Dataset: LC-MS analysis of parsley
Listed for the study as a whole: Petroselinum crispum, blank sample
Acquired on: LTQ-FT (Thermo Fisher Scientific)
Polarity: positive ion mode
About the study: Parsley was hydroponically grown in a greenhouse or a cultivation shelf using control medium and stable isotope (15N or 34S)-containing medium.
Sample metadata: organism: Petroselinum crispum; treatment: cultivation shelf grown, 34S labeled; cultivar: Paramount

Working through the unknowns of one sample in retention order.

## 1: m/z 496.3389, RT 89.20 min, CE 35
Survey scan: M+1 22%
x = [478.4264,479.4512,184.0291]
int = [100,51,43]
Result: Best ion formula, uncertain: C24H51NO7P+. This scan alone may not settle the call. Much of the strong signal is not assigned to this ion.

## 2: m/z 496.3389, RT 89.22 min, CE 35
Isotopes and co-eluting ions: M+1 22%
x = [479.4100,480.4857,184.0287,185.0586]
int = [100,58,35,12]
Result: Best ion formula, uncertain: C24H51NO7P+. This scan alone may not settle the call. Much of the strong signal is not assigned to this ion.

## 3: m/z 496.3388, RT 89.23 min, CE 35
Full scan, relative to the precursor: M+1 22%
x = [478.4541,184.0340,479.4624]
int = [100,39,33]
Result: Best ion formula, uncertain: C24H51NO7P+. This scan alone may not settle the call. Much of the strong signal is not assigned to this ion.

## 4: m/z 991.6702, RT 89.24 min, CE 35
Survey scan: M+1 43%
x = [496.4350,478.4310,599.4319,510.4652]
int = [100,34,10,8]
ann = ["C30H58NO4+","","C29H65N2O6P2+","C35H60NO+"]
Result: Tentatively the lipid LPC 16:0 (C24H50NO7P, [2M+H]+). This ion alone may not settle the call. Confidence 0.61.

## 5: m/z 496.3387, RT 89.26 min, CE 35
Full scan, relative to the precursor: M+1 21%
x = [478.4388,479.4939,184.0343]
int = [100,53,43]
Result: Best ion formula, uncertain: C24H51NO7P+. Much of the strong signal is not assigned to this ion.

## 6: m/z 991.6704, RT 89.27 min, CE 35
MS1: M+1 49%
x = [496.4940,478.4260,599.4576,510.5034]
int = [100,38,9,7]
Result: Best ion formula, uncertain: C48H101N2O14P2+. This ion alone may not settle the call.

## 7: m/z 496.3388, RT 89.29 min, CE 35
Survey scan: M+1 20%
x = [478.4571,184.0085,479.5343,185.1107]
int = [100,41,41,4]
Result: Best ion formula, uncertain: C24H51NO7P+. This scan alone may not settle the call. Much of the strong signal is not assigned to this ion.

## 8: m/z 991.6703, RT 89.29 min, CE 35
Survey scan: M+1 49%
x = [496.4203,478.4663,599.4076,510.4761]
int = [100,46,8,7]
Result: Tentatively the lipid LPC 16:0 (C24H50NO7P, [2M+H]+). This ion alone may not settle the call. Confidence 0.57.

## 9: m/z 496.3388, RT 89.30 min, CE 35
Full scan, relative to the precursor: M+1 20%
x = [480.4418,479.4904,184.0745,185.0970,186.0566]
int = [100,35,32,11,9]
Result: Best ion formula, uncertain: C24H51NO7P+. Much of the strong signal is not assigned to this ion.

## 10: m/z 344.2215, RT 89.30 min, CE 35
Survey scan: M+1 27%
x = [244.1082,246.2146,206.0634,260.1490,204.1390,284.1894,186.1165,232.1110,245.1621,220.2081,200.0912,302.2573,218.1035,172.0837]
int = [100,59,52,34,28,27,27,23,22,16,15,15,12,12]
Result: Best ion formula, uncertain: C21H30NO3+. Much of the strong signal is not assigned to this ion.

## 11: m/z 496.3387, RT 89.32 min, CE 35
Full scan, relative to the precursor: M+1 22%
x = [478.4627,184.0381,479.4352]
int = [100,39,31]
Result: Best ion formula, uncertain: C24H51NO7P+. This scan alone may not settle the call. Much of the strong signal is not assigned to this ion.

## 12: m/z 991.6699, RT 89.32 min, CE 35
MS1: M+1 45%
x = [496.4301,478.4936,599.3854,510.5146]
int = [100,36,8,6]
ann = ["","","C29H61O8P2+",""]
Result: Tentatively the lipid LPC 16:0 (C24H50NO7P, [2M+H]+). This ion alone may not settle the call. Confidence 0.65.

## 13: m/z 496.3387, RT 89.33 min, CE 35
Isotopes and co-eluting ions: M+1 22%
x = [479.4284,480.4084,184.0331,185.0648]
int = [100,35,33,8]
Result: Best ion formula, uncertain: C24H51NO7P+. This scan alone may not settle the call. Much of the strong signal is not assigned to this ion.

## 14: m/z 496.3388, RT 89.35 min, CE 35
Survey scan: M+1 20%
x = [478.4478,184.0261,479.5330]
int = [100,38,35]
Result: Best ion formula, uncertain: C24H51NO7P+. This scan alone may not settle the call. Much of the strong signal is not assigned to this ion.

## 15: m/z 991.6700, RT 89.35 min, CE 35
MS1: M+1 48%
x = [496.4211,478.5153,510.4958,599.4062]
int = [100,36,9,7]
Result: Tentatively the lipid LPC 16:0 (C24H50NO7P, [2M+H]+). This ion alone may not settle the call. Confidence 0.60.

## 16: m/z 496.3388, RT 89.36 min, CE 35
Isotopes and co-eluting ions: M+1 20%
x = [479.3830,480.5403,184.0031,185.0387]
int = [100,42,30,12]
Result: Best ion formula, uncertain: C24H51NO7P+. This scan alone may not settle the call. Much of the strong signal is not assigned to this ion.

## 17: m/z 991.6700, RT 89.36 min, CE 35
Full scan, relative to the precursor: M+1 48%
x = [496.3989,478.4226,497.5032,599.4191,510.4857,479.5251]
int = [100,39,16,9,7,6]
ann = ["C29H54NO5+","","C31H65N2O2+","C30H65O7P2+","",""]
Result: Tentatively the lipid LPC 16:0 (C24H50NO7P, [2M+H]+). This ion alone may not settle the call. Confidence 0.61.

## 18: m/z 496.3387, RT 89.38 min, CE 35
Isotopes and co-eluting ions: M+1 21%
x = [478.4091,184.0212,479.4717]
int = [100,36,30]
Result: Best ion formula, uncertain: C24H51NO7P+. This scan alone may not settle the call. Much of the strong signal is not assigned to this ion.

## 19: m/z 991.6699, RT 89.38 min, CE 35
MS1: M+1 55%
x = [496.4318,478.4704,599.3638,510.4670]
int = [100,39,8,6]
ann = ["","","","C35H60NO+"]
Result: Tentatively the lipid LPC 16:0 (C24H50NO7P, [2M+H]+). This ion alone may not settle the call. Confidence 0.61.

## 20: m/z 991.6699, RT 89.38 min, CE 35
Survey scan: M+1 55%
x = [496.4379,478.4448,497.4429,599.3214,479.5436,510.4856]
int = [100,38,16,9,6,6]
ann = ["C30H58NO4+","","","","",""]
Result: Tentatively the lipid LPC 16:0 (C24H50NO7P, [2M+H]+). This ion alone may not settle the call. Confidence 0.61.

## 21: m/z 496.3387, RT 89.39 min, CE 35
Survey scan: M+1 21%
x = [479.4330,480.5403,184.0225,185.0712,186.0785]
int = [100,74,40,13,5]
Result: Best ion formula, uncertain: C24H51NO7P+. This scan alone may not settle the call. Much of the strong signal is not assigned to this ion.

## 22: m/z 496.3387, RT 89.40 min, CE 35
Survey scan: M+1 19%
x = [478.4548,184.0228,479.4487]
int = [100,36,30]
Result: Best ion formula, uncertain: C24H51NO7P+. This scan alone may not settle the call. Much of the strong signal is not assigned to this ion.

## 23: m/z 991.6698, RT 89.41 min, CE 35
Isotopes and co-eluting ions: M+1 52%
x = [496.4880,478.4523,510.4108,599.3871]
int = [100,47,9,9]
ann = ["C35H62N+","","C37H52N+",""]
Result: Tentatively the lipid LPC 16:0 (C24H50NO7P, [2M+H]+). This ion alone may not settle the call. Confidence 0.61.

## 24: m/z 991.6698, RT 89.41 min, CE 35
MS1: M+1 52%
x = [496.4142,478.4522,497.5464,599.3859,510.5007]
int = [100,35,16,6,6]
ann = ["","","","C29H61O8P2+",""]
Result: Tentatively the lipid LPC 16:0 (C24H50NO7P, [2M+H]+). This ion alone may not settle the call. Confidence 0.61.

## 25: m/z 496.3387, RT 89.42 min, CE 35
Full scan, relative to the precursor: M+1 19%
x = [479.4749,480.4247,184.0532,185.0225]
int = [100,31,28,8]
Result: Best ion formula, uncertain: C24H51NO7P+. Much of the strong signal is not assigned to this ion.

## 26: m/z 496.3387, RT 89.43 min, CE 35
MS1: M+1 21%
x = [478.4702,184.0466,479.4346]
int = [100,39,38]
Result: Best ion formula, uncertain: C24H51NO7P+. This scan alone may not settle the call. Much of the strong signal is not assigned to this ion.

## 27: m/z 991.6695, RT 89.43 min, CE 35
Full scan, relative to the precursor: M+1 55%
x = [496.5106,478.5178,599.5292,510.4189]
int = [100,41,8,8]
ann = ["C32H66NO2+","","C35H72N2O3P+","C27H62NO3P2+"]
Result: Tentatively the lipid LPC 16:0 (C24H50NO7P, [2M+H]+). This ion alone may not settle the call. Confidence 0.60.

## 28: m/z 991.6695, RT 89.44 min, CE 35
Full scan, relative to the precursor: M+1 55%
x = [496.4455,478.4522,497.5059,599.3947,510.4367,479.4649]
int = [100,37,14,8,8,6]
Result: Best ion formula, uncertain: C48H101N2O14P2+. This ion alone may not settle the call.

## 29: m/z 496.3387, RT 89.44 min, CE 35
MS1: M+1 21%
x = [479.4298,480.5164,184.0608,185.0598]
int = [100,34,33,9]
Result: Best ion formula, uncertain: C24H51NO7P+. This scan alone may not settle the call. Much of the strong signal is not assigned to this ion.
